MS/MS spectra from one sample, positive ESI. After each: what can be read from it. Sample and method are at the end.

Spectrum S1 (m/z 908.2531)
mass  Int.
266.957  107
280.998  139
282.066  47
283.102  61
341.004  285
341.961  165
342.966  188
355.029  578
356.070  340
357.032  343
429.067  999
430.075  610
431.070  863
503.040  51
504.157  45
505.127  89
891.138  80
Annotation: Reads as siloxane background ion. A better scan would help confirm this. Elutes at 3910 s.

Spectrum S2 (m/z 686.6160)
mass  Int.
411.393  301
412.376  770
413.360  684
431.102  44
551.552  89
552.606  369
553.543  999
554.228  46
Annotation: Best ion formula, uncertain: C41H82NO6+. The selected precursor is its M+2 isotope peak. Elutes at 3894 s.

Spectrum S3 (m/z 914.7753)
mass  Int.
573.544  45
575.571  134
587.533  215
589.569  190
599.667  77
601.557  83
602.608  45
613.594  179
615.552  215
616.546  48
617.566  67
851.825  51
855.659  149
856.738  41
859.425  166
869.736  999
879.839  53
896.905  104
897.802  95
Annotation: Peaks explained: 617.566 C37H77O6+, 615.552 C37H75O6+, 589.569 C43H73+, 575.571 C39H75O2+. Best ion formula, uncertain: C57H104NO7+. Much of the strong signal is not assigned to this ion. Elutes at 3854 s.

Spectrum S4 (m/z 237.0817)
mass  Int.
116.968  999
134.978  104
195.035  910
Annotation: Likely calcium adduct ion: CaC8H21O3S+. Elutes at 3753 s.

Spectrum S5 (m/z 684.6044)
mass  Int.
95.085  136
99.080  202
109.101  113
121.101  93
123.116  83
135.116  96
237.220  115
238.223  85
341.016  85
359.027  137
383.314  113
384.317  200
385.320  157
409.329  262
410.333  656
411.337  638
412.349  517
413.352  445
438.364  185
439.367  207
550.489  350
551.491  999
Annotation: Main product ions: 383.314 C23H43O4+, 237.220 C16H29O+, 135.116 C10H15+, 109.101 C8H13+, 99.080 C6H11O+, 95.085 C7H11+. Best ion formula, uncertain: C41H82NO6+. Elutes at 3780 s.

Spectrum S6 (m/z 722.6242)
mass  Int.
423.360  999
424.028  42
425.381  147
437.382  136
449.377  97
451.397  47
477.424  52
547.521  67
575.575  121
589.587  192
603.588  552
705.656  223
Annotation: Ion formula C44H84NO6+; adduct and structure open. A better scan would help confirm this. Much of the strong signal is not assigned to this ion. Elutes at 3857 s.

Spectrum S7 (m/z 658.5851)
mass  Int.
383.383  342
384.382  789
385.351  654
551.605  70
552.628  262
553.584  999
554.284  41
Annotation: Best ion formula, uncertain: C39H78NO6+. The selected precursor is its M+2 isotope peak. Elutes at 3790 s.

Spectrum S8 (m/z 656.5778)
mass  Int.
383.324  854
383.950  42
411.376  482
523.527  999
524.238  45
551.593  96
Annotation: Ion formula C39H78NO6+; adduct and structure open. A better scan would help confirm this. Elutes at 3769 s.

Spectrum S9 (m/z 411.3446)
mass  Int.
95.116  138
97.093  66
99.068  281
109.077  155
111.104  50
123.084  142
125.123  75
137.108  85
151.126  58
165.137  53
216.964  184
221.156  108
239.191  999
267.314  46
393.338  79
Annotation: Ion formula C25H47O4+; adduct and structure open. A better scan would help confirm this. Much of the strong signal is not assigned to this ion. Elutes at 3902 s.

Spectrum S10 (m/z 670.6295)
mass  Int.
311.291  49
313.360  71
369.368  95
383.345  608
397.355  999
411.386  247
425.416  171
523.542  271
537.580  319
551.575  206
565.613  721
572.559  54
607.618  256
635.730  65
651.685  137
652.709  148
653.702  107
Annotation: Fragment formulas: 551.575 C37H75O2+, 523.542 C35H71O2+. Best ion formula, uncertain: C41H84NO5+. Likely class: Glycerolipids. Elutes at 3829 s.

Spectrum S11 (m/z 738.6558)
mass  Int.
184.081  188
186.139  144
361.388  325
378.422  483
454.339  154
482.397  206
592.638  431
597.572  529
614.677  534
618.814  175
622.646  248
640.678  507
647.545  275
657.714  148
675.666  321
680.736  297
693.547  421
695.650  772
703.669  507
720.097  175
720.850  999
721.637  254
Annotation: Precursor loses HNCO to 695.650. Fragments: 695.650 C44H87O5+, 592.638 C40H82NO+. Best ion formula, uncertain: C45H88NO6+. Elutes at 3794 s.

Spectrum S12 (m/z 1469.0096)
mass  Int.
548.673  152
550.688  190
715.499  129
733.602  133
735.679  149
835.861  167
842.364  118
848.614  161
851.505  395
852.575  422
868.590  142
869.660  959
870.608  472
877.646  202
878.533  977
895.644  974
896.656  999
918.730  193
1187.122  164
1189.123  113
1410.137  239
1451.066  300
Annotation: Best ion formula, uncertain: C81H148NO17P2+. A better scan would help confirm this. Much of the strong signal is not assigned to this ion. Elutes at 3836 s.

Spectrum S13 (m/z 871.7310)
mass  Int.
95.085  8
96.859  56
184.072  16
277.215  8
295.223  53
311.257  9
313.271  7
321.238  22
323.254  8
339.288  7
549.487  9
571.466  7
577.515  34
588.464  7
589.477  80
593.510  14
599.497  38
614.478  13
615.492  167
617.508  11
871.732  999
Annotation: Fragments: 615.492 C37H68NaO5+, 295.223 C16H32NaO3+. Best ion formula, uncertain: C53H100NaO7+. Elutes at 3938 s.

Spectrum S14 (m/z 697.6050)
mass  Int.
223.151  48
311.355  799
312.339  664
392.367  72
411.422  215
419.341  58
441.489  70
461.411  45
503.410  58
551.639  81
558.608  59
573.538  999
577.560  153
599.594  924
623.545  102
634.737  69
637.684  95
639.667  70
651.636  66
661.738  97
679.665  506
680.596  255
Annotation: Reads as inorganic or metal-containing ion. Elutes at 3790 s.

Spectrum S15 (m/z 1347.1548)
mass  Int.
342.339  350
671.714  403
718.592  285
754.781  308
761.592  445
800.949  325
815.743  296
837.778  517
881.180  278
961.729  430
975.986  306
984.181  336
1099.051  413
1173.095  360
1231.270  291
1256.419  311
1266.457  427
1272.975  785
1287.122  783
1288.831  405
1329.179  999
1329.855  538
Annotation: Best ion formula, uncertain: C82H156NO12+. This ion alone may not settle the call. Much of the strong signal is not assigned to this ion. Elutes at 3801 s.

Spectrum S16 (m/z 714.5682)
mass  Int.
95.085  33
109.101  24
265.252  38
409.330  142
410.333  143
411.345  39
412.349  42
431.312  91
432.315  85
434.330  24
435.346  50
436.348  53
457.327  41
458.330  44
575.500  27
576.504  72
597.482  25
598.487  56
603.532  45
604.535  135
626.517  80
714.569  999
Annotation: By mass alone: 109.101 C8H13+, 95.085 C7H11+. Elutes at 3810 s.

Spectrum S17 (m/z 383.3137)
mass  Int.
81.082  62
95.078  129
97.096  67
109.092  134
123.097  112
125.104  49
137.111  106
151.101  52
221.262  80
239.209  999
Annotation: Ion formula C23H43O4+; adduct and structure open. A better scan would help confirm this. Much of the strong signal is not assigned to this ion. Elutes at 3793 s.

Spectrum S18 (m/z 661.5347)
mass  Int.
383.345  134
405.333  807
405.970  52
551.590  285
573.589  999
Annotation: Ion formula C39H74NaO6+; adduct and structure open. A better scan would help confirm this. Elutes at 3790 s.

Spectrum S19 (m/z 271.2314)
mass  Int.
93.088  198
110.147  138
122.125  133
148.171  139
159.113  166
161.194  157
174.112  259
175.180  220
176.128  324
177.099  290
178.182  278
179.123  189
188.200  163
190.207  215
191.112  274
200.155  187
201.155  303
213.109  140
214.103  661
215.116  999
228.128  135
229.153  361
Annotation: Unassigned. Elutes at 3872 s.

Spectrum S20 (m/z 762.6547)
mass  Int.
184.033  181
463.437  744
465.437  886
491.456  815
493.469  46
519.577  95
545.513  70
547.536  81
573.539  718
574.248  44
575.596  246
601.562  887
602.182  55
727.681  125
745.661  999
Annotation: Ion formula C47H88NO6+; adduct and structure open. A better scan would help confirm this. Elutes at 3913 s.

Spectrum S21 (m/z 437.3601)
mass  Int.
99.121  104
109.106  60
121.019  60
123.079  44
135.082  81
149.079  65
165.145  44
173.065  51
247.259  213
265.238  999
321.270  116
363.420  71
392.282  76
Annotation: Ion formula C27H49O4+; adduct and structure open. A better scan would help confirm this. Elutes at 3900 s.

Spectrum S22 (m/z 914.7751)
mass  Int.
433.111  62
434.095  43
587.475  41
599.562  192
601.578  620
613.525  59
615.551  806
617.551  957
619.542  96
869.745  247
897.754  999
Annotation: Precursor loses NH3 to 897.754. Fragment formulas: 897.754 C57H101O7+, 617.551 C40H73O4+. Best ion formula, uncertain: C57H104NO7+. Elutes at 3917 s.

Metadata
Organism or sample type: Mus musculus
MS platform: LTQ Orbitrap Velos Pro
Method: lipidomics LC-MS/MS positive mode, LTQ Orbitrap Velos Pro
Material: lung
Time: 2 days
Study: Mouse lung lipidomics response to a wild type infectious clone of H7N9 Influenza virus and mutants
Keywords: omics, lipidomics, H7N9
